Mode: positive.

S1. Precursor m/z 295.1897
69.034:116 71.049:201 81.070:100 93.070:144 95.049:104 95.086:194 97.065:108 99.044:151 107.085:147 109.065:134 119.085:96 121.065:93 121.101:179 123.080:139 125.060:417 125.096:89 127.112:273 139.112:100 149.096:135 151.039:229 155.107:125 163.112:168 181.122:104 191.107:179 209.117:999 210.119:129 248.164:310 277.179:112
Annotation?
Likely formula C17H26O4 ([M+H]+, ion C17H27O4+). Confidence 0.87. RT = 123 s.
Fragment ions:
  m/z 277.179 C17H25O3+ (loss of H2O)
  m/z 209.117 C12H17O3+ (loss of C5H10O)
  m/z 191.107 C12H15O2+
  m/z 181.122 C11H17O2+
  m/z 163.112 C11H15O+
  m/z 155.107 C9H15O2+
  m/z 151.039 C8H7O3+
  m/z 139.112 C9H15O+
  m/z 127.112 C8H15O+
  m/z 125.060 C7H9O2+
  m/z 121.065 C8H9O+
  m/z 119.085 C9H11+
  m/z 109.065 C7H9O+
  m/z 107.085 C8H11+
  m/z 99.044 C5H7O2+
  m/z 97.065 C6H9O+
  m/z 95.086 C7H11+
  m/z 95.049 C6H7O+
  m/z 93.070 C7H9+
  m/z 81.070 C6H9+
  m/z 71.049 C4H7O+
  m/z 69.034 C4H5O+

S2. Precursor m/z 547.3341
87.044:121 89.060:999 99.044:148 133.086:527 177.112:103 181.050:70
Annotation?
[M+H]+ of C24H50O13, probably dodecaethylene glycol, OCCOCCOCCOCCOCCOCCOCCOCCOCCOCCOCCOCCO. Likely class: Organooxygen compounds. Confidence 0.82. RT = 123 s.
Ranked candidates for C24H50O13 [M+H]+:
  dodecaethylene glycol, OCCOCCOCCOCCOCCOCCOCCOCCOCCOCCOCCOCCO (82%)
  something else (18%)
Fragment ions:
  m/z 181.050 C9H9O4+
  m/z 177.112 C8H17O4+ from *CCOCCOCCOCCO
  m/z 99.044 C5H7O2+
  m/z 89.060 C4H9O2+ from *CCOCCO
  m/z 87.044 C4H7O2+

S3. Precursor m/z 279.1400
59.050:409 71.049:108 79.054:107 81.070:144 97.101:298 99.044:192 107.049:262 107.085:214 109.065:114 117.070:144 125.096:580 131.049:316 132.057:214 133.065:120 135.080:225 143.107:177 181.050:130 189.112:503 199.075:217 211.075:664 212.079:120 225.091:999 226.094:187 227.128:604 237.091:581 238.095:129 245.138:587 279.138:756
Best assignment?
Fragments with one fitting formula: 117.070 C9H9+, 109.065 C7H9O+, 107.085 C8H11+, 97.101 C7H13+, 81.070 C6H9+, 79.054 C6H7+, 71.049 C4H7O+, 59.050 C3H7O+. RT = 126 s

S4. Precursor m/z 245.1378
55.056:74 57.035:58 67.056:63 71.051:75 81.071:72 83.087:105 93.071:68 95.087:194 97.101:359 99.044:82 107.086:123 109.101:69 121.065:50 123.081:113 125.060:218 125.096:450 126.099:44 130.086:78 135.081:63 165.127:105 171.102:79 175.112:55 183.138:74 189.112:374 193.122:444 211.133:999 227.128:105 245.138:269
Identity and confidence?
The ion is C12H21O5+. Confidence 1.00. RT = 127 s.
Fragment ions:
  m/z 245.138 C12H21O5+ (precursor)
  m/z 227.128 C12H19O4+ (loss of H2O)
  m/z 189.112 C9H17O4+ (loss of C3H4O)
  m/z 183.138 C11H19O2+ (loss of CH2O3)
  m/z 171.102 C9H15O3+ (loss of C3H6O2)
  m/z 165.127 C11H17O+ (loss of CH4O4)
  m/z 125.060 C7H9O2+
  m/z 121.065 C8H9O+
  m/z 109.101 C8H13+
  m/z 107.086 C8H11+
  m/z 99.044 C5H7O2+
  m/z 97.101 C7H13+

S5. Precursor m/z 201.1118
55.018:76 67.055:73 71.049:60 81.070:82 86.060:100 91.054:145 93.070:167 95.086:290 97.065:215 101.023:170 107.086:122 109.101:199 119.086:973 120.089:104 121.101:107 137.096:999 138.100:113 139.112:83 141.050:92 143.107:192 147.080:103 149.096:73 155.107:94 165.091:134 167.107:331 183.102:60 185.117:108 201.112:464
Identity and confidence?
Likely formula C10H16O4 ([M+H]+, ion C10H17O4+). Confidence 0.83. RT = 128 s.
Fragment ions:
  m/z 201.112 C10H17O4+ (precursor)
  m/z 183.102 C10H15O3+ (loss of H2O)
  m/z 165.091 C10H13O2+ (loss of 2 H2O)
  m/z 155.107 C9H15O2+ (loss of CH2O2)
  m/z 147.080 C10H11O+ (loss of 3 H2O)
  m/z 143.107 C8H15O2+ (loss of C2H2O2)
  m/z 139.112 C9H15O+ (loss of CH2O3)
  m/z 137.096 C9H13O+ (loss of CH2O2 + H2O)
  m/z 119.086 C9H11+ (loss of CH6O4)
  m/z 109.101 C8H13+ (loss of C2H4O4)
  m/z 107.086 C8H11+ (loss of C2H6O4)
  m/z 101.023 C4H5O3+
  m/z 97.065 C6H9O+
  m/z 95.086 C7H11+
  m/z 93.070 C7H9+
  m/z 91.054 C7H7+
  m/z 81.070 C6H9+
  m/z 71.049 C4H7O+
  m/z 67.055 C5H7+
  m/z 55.018 C3H3O+

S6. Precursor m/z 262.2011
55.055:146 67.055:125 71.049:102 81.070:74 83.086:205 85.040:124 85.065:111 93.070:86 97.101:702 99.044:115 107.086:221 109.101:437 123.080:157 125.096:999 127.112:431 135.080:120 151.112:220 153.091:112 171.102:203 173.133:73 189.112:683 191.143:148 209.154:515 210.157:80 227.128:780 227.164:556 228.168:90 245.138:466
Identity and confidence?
Tentative composition C13H28NO4+. Confidence 0.55. RT = 128 s.
Fragment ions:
  m/z 227.164 C13H23O3+ (loss of H2O + NH3)
  m/z 209.154 C13H21O2+ (loss of 2 H2O + NH3)
  m/z 191.143 C13H19O+ (loss of H9NO3)
  m/z 189.112 C9H17O4+ (loss of C4H11N)
  m/z 173.133 C13H17+ (loss of H11NO4)
  m/z 151.112 C10H15O+
  m/z 127.112 C8H15O+
  m/z 109.101 C8H13+
  m/z 107.086 C8H11+
  m/z 99.044 C5H7O2+
  m/z 97.101 C7H13+
  m/z 93.070 C7H9+
  m/z 85.065 C5H9O+
  m/z 83.086 C6H11+
  m/z 81.070 C6H9+
  m/z 71.049 C4H7O+
  m/z 67.055 C5H7+
  m/z 55.055 C4H7+

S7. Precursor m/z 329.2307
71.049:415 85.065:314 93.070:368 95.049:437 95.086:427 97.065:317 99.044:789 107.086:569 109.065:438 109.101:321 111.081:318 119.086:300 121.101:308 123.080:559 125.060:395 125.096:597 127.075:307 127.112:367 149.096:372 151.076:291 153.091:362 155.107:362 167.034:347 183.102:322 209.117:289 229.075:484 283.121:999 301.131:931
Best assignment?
Likely formula C18H32O5 ([M+H]+, ion C18H33O5+). Confidence 0.73. RT = 129 s.
Fragment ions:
  m/z 183.102 C10H15O3+
  m/z 155.107 C9H15O2+
  m/z 153.091 C9H13O2+
  m/z 151.076 C9H11O2+
  m/z 127.112 C8H15O+
  m/z 127.075 C7H11O2+
  m/z 125.060 C7H9O2+
  m/z 119.086 C9H11+
  m/z 111.081 C7H11O+
  m/z 109.101 C8H13+
  m/z 109.065 C7H9O+
  m/z 107.086 C8H11+
  m/z 99.044 C5H7O2+
  m/z 97.065 C6H9O+
  m/z 95.086 C7H11+
  m/z 95.049 C6H7O+
  m/z 93.070 C7H9+
  m/z 85.065 C5H9O+
  m/z 71.049 C4H7O+

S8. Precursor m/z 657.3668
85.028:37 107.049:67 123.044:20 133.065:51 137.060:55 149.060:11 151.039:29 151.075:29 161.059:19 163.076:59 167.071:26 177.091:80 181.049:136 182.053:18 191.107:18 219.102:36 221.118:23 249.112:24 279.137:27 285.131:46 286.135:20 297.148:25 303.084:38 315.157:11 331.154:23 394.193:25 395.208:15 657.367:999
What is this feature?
[M+Na]+ of C28H58O15, probably HO-PEG14-OH, OCCOCCOCCOCCOCCOCCOCCOCCOCCOCCOCCOCCOCCOCCO. This scan alone may not settle the call. Confidence 0.71. RT = 129 s.
Ranked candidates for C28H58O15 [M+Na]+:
  HO-PEG14-OH, OCCOCCOCCOCCOCCOCCOCCOCCOCCOCCOCCOCCOCCOCCO (71%)
  something else (29%)
Fragment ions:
  m/z 657.367 C28H58NaO15+ (precursor)
  m/z 331.154 C19H23O5+
  m/z 279.137 C19H19O2+
  m/z 249.112 C14H17O4+
  m/z 221.118 C13H17O3+
  m/z 219.102 C13H15O3+
  m/z 191.107 C12H15O2+
  m/z 181.049 C9H9O4+
  m/z 177.091 C11H13O2+
  m/z 167.071 C9H11O3+
  m/z 163.076 C10H11O2+
  m/z 161.059 C10H9O2+
  m/z 151.075 C9H11O2+
  m/z 151.039 C8H7O3+
  m/z 149.060 C9H9O2+
  m/z 137.060 C8H9O2+
  m/z 133.065 C9H9O+
  m/z 123.044 C7H7O2+
  m/z 107.049 C7H7O+
  m/z 85.028 C4H5O2+

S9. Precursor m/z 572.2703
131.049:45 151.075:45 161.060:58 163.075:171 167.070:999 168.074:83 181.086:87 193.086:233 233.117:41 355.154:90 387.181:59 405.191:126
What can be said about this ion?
Tentatively Ssioriside, COc1cc(CC(CO)C(COC2OCC(O)C(O)C2O)Cc2cc(OC)c(O)c(OC)c2)cc(OC)c1O or a related isomer (C27H38O12, [M+NH4]+). Likely class: Lignan glycosides. Confidence 0.69. RT = 129 s.
Ranked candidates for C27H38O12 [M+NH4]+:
  Ssioriside, COc1cc(CC(CO)C(COC2OCC(O)C(O)C2O)Cc2cc(OC)c(O)c(OC)c2)cc(OC)c1O (69%)
  something else (31%)
Fragment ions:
  m/z 405.191 C22H29O7+
  m/z 233.117 C14H17O3+
  m/z 193.086 C11H13O3+
  m/z 181.086 C10H13O3+
  m/z 167.070 C9H11O3+
  m/z 163.075 C10H11O2+
  m/z 161.060 C10H9O2+
  m/z 151.075 C9H11O2+
  m/z 131.049 C9H7O+

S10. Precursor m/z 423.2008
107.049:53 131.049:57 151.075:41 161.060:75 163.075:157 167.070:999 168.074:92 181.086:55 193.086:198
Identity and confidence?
Tentatively 5,5'-Dimethoxysecoisolariciresinol, COc1cc(CC(CO)C(CO)Cc2cc(OC)c(O)c(OC)c2)cc(OC)c1O (C22H30O8, [M+H]+). Confidence 0.56. RT = 129 s.
Ranked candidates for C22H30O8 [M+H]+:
  5,5'-Dimethoxysecoisolariciresinol, COc1cc(CC(CO)C(CO)Cc2cc(OC)c(O)c(OC)c2)cc(OC)c1O (56%)
  COc1cc(CC(O)C(O)CC(O)CCc2cc(OC)c(O)c(OC)c2)ccc1O (4%)
  something else (40%)
Fragment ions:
  m/z 193.086 C11H13O3+
  m/z 181.086 C10H13O3+
  m/z 167.070 C9H11O3+
  m/z 163.075 C10H11O2+
  m/z 161.060 C10H9O2+
  m/z 151.075 C9H11O2+
  m/z 131.049 C9H7O+
  m/z 107.049 C7H7O+

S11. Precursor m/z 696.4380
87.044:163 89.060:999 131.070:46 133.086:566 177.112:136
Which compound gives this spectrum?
[M+NH4]+ of C30H62O16, probably HO-PEG15-OH, OCCOCCOCCOCCOCCOCCOCCOCCOCCOCCOCCOCCOCCOCCOCCO. Likely class: Organooxygen compounds. Confidence 0.89. RT = 131 s.
Ranked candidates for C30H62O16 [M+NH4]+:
  HO-PEG15-OH, OCCOCCOCCOCCOCCOCCOCCOCCOCCOCCOCCOCCOCCOCCOCCO (89%)
  something else (11%)
Fragment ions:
  m/z 177.112 C8H17O4+ from *CCOCCOCCOCCO
  m/z 131.070 C6H11O3+
  m/z 89.060 C4H9O2+ from *CCOCCO
  m/z 87.044 C4H7O2+

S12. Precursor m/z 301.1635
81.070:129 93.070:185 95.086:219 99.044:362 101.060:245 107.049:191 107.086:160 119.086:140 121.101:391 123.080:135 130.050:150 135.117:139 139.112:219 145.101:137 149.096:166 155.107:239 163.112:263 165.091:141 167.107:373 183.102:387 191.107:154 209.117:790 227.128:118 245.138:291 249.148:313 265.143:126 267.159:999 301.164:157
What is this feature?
The ion is C15H25O6+. Confidence 0.93. RT = 132 s.
Fragment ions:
  m/z 301.164 C15H25O6+ (precursor)
  m/z 265.143 C15H21O4+ (loss of 2 H2O)
  m/z 245.138 C12H21O5+ (loss of C3H4O)
  m/z 227.128 C12H19O4+ (loss of C3H6O2)
  m/z 209.117 C12H17O3+ (loss of C3H8O3)
  m/z 191.107 C12H15O2+
  m/z 183.102 C10H15O3+
  m/z 167.107 C10H15O2+
  m/z 165.091 C10H13O2+
  m/z 163.112 C11H15O+
  m/z 155.107 C9H15O2+
  m/z 145.101 C11H13+
  m/z 139.112 C9H15O+
  m/z 135.117 C10H15+
  m/z 119.086 C9H11+
  m/z 107.086 C8H11+
  m/z 107.049 C7H7O+
  m/z 101.060 C5H9O2+
  m/z 99.044 C5H7O2+
  m/z 95.086 C7H11+
  m/z 93.070 C7H9+
  m/z 81.070 C6H9+

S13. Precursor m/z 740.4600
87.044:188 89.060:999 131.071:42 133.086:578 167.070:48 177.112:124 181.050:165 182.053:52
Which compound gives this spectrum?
[M+NH4]+ of C32H66O17, probably HO-PEG16-OH, OCCOCCOCCOCCOCCOCCOCCOCCOCCOCCOCCOCCOCCOCCOCCOCCO. Likely class: Organooxygen compounds. Confidence 0.82. RT = 134 s.
Ranked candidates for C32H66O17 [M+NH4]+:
  HO-PEG16-OH, OCCOCCOCCOCCOCCOCCOCCOCCOCCOCCOCCOCCOCCOCCOCCOCCO (82%)
  something else (18%)
Fragment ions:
  m/z 181.050 C9H9O4+
  m/z 177.112 C8H17O4+ from *CCOCCOCCOCCO
  m/z 167.070 C9H11O3+
  m/z 131.071 C6H11O3+
  m/z 89.060 C4H9O2+ from *CCOCCO
  m/z 87.044 C4H7O2+

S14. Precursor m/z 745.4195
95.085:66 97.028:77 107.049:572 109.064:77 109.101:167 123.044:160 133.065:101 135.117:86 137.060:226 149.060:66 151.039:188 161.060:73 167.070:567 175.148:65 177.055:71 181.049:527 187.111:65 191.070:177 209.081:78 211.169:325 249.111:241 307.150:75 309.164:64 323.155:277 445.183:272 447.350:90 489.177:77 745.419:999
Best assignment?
Tentatively HO-PEG16-OH, OCCOCCOCCOCCOCCOCCOCCOCCOCCOCCOCCOCCOCCOCCOCCOCCO or a related isomer (C32H66O17, [M+Na]+). This scan alone may not settle the call. Confidence 0.67. RT = 134 s.
Ranked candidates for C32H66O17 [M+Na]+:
  HO-PEG16-OH, OCCOCCOCCOCCOCCOCCOCCOCCOCCOCCOCCOCCOCCOCCOCCOCCO (30%)
  something else (70%)
Fragment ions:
  m/z 745.419 C32H66NaO17+ (precursor)
  m/z 489.177 C16H34NaO15+
  m/z 309.164 C24H21+
  m/z 249.111 C14H17O4+
  m/z 211.169 C13H23O2+
  m/z 209.081 C11H13O4+
  m/z 191.070 C11H11O3+
  m/z 187.111 C13H15O+
  m/z 181.049 C9H9O4+
  m/z 177.055 C10H9O3+
  m/z 175.148 C13H19+
  m/z 167.070 C9H11O3+
  m/z 161.060 C10H9O2+
  m/z 151.039 C8H7O3+
  m/z 149.060 C9H9O2+
  m/z 137.060 C8H9O2+
  m/z 135.117 C10H15+
  m/z 133.065 C9H9O+
  m/z 123.044 C7H7O2+
  m/z 109.101 C8H13+
  m/z 109.064 C7H9O+
  m/z 107.049 C7H7O+
  m/z 97.028 C5H5O2+
  m/z 95.085 C7H11+

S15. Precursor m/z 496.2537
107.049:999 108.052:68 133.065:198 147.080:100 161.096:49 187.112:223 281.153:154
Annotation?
Tentatively OCC1OC(OC(CCc2ccc(O)cc2)CC(O)CCc2ccc(O)cc2)C(O)C(O)C1O or a related isomer (C25H34O9, [M+NH4]+). Confidence 0.52. RT = 134 s.
Ranked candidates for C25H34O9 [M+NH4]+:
  OCC1OC(OC(CCc2ccc(O)cc2)CC(O)CCc2ccc(O)cc2)C(O)C(O)C1O (52%)
  OCC1OC(OC(CCc2ccc(O)cc2)C(O)CCCc2ccc(O)cc2)C(O)C(O)C1O (6%)
  something else (42%)
Fragment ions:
  m/z 187.112 C13H15O+
  m/z 161.096 C11H13O+
  m/z 147.080 C10H11O+
  m/z 133.065 C9H9O+
  m/z 107.049 C7H7O+

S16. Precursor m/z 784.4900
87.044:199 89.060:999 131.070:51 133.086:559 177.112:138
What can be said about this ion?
[M+NH4]+ of C34H70O18, probably HO-PEG17-OH, OCCOCCOCCOCCOCCOCCOCCOCCOCCOCCOCCOCCOCCOCCOCCOCCOCCO. Likely class: Organooxygen compounds. Confidence 0.87. RT = 135 s.
Ranked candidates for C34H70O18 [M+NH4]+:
  HO-PEG17-OH, OCCOCCOCCOCCOCCOCCOCCOCCOCCOCCOCCOCCOCCOCCOCCOCCOCCO (87%)
  something else (13%)
Fragment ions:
  m/z 177.112 C8H17O4+ from *CCOCCOCCOCCO
  m/z 131.070 C6H11O3+
  m/z 89.060 C4H9O2+ from *CCOCCO
  m/z 87.044 C4H7O2+

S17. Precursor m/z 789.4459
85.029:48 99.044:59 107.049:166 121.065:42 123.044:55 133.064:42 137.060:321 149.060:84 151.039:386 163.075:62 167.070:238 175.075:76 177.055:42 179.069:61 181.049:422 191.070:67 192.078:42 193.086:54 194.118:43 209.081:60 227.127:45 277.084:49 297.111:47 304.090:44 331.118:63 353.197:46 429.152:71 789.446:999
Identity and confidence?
[M+Na]+ of C34H70O18, probably HO-PEG17-OH, OCCOCCOCCOCCOCCOCCOCCOCCOCCOCCOCCOCCOCCOCCOCCOCCOCCO. Likely class: Organooxygen compounds. This ion alone may not settle the call. Confidence 0.81. RT = 136 s.
Fragment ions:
  m/z 789.446 C34H70NaO18+ (precursor)
  m/z 353.197 C19H29O6+
  m/z 331.118 C18H19O6+
  m/z 227.127 C12H19O4+
  m/z 209.081 C11H13O4+
  m/z 193.086 C11H13O3+
  m/z 192.078 C11H12O3+•
  m/z 191.070 C11H11O3+
  m/z 181.049 C9H9O4+
  m/z 179.069 C10H11O3+
  m/z 177.055 C10H9O3+
  m/z 175.075 C11H11O2+
  m/z 167.070 C9H11O3+
  m/z 163.075 C10H11O2+
  m/z 151.039 C8H7O3+
  m/z 149.060 C9H9O2+
  m/z 137.060 C8H9O2+
  m/z 133.064 C9H9O+
  m/z 123.044 C7H7O2+
  m/z 121.065 C8H9O+
  m/z 107.049 C7H7O+
  m/z 99.044 C5H7O2+
  m/z 85.029 C4H5O2+

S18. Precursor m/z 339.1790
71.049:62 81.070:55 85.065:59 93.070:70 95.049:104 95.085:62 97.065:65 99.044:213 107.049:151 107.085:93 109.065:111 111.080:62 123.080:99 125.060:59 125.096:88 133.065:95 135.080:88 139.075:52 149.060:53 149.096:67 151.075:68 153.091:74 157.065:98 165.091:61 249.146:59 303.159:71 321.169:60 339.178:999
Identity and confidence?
Tentative composition C16H28NaO6+. This scan alone may not settle the call. Confidence 0.65. RT = 136 s.
Fragment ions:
  m/z 339.178 C16H28NaO6+ (precursor)
  m/z 321.169 C16H26NaO5+ (loss of H2O)
  m/z 249.146 C13H22NaO3+ (loss of C3H6O3)
  m/z 165.091 C10H13O2+
  m/z 157.065 C11H9O+
  m/z 153.091 C9H13O2+
  m/z 151.075 C9H11O2+
  m/z 149.060 C9H9O2+
  m/z 139.075 C8H11O2+
  m/z 133.065 C9H9O+
  m/z 125.060 C7H9O2+
  m/z 111.080 C7H11O+
  m/z 109.065 C7H9O+
  m/z 107.085 C8H11+
  m/z 107.049 C7H7O+
  m/z 99.044 C5H7O2+
  m/z 97.065 C6H9O+
  m/z 95.085 C7H11+
  m/z 95.049 C6H7O+
  m/z 93.070 C7H9+
  m/z 85.065 C5H9O+
  m/z 81.070 C6H9+
  m/z 71.049 C4H7O+

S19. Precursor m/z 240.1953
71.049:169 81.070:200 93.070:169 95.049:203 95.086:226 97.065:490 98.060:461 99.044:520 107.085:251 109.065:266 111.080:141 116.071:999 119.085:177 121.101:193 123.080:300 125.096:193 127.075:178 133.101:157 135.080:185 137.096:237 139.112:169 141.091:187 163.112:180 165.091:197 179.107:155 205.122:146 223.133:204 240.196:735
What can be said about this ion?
Tentative composition C14H26NO2+. Confidence 0.65. RT = 137 s.
Fragment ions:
  m/z 240.196 C14H26NO2+ (precursor)
  m/z 163.112 C11H15O+ (loss of C3H11NO)
  m/z 141.091 C8H13O2+ (loss of C6H13N)
  m/z 139.112 C9H15O+
  m/z 137.096 C9H13O+
  m/z 127.075 C7H11O2+
  m/z 119.085 C9H11+
  m/z 116.071 C5H10NO2+
  m/z 111.080 C7H11O+
  m/z 109.065 C7H9O+
  m/z 107.085 C8H11+
  m/z 99.044 C5H7O2+
  m/z 98.060 C5H8NO+
  m/z 97.065 C6H9O+
  m/z 95.086 C7H11+
  m/z 95.049 C6H7O+
  m/z 93.070 C7H9+
  m/z 81.070 C6H9+
  m/z 71.049 C4H7O+

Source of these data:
Organism: Homo sapiens
Instrument: Q Exactive
Material: oral cavity swab
Extract: ethanol-water (9:1)
Time: day 5
Method: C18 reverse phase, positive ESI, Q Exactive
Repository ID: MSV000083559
